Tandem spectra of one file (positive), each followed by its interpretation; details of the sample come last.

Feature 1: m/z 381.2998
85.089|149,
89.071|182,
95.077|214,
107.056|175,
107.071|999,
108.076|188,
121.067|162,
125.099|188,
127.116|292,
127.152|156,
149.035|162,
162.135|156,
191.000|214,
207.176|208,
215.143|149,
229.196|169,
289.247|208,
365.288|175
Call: Ion formula probably C23H41O4+. A better scan would help confirm this. Much of the strong signal is not assigned to this ion. tR 6.9 min.

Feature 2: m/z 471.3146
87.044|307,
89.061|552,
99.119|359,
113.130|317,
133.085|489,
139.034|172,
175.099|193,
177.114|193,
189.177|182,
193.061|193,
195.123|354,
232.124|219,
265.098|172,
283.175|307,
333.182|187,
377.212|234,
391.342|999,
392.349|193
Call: Low-mass fragments fit 99.119 C7H15+, 89.061 C4H9O2+, 87.044 C4H7O2+. Possible markers: 89.061 (polyethylene glycol unit). tR 7.1 min.

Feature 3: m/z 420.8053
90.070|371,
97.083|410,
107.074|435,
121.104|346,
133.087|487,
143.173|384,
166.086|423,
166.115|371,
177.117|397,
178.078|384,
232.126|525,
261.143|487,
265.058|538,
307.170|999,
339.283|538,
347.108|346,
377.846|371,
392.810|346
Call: Losses from the precursor: CO to 392.810. tR 7.5 min.

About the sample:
Organism: Homo sapiens
MS platform: maXis
Preparation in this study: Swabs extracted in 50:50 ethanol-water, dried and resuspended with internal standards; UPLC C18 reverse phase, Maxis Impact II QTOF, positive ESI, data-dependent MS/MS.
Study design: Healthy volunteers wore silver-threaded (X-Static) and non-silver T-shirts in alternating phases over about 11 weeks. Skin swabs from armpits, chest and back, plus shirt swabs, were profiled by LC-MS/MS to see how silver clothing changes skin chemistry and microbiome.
Clinical group: healthy
Method: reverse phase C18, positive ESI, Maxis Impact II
Material: skin swab, upper back
Time: Week 8
Title: Lululemon clothes study
